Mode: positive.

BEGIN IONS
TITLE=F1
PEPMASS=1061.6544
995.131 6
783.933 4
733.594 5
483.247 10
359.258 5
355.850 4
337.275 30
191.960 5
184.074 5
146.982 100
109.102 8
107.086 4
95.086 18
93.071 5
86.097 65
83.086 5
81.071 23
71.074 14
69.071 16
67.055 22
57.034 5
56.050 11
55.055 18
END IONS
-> Best ion formula, uncertain: C52H100N2NaO14P2+. Another ion of the same compound would help confirm this. Retention time: 594 s.

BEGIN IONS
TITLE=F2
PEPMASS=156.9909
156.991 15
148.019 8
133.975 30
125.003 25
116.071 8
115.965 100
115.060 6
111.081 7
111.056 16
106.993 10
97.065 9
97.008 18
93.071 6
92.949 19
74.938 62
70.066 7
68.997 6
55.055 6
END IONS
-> Reads as inorganic or metal-containing ion. A better scan would help confirm this. Retention time: 597 s.

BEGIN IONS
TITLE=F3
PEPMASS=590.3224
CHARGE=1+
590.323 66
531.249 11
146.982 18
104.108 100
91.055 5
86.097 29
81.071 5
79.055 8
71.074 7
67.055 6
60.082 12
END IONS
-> Peaks explained: 531.249 C27H41NaO7P+, 146.982 C2H5NaO4P+, 104.108 C5H14NO+, 86.097 C5H12N+, 79.055 C6H7+, 60.082 C3H10N+. Tentatively the lipid LPC 22:6 (C30H50NO7P, [M+Na]+). Retention time: 603 s.

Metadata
Organism or sample type: Mus musculus
Mass spectrometer: Q Exactive
Preparation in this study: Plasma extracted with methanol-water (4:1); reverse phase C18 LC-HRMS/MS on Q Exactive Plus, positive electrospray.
Method: C18 positive, Q Exactive Plus
Extract: methanol-water (4:1)
Treatment: prebiotic
Strain: C57Bl/6j
Health: healthy
Material: blood plasma
Data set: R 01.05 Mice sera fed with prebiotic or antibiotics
Keywords: C57Bl/6, Mice, plasma
Repository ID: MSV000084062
